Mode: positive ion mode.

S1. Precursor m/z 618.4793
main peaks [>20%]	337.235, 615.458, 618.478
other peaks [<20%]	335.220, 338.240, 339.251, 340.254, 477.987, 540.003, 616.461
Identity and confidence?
Ion formula probably C36H66NaO6+. The selected precursor is its M+1 isotope peak. tR 5.8 min.

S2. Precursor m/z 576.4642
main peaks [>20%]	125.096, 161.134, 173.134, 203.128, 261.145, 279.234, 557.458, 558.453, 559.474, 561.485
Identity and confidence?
Ion formula probably C35H62NO5+. tR 5.8 min.

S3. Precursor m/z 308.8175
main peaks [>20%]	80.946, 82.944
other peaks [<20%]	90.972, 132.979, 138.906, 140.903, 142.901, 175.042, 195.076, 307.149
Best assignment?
Likely inorganic or metal-containing ion. Confidence 0.80. tR 6.5 min.

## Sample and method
Sample origin: Homo sapiens
Mass spectrometer: maXis
Preparation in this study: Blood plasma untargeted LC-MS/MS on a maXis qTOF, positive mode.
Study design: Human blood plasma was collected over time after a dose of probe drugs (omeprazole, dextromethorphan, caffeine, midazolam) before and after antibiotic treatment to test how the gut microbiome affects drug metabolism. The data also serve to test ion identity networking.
Clinical group: before antibiotics
Method: LC-MS/MS positive mode maXis
Treatment: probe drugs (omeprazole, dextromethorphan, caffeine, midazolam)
Material: blood plasma
Time: 300 min after dosing
Study: INN - Drug Metabolism Blood
MassIVE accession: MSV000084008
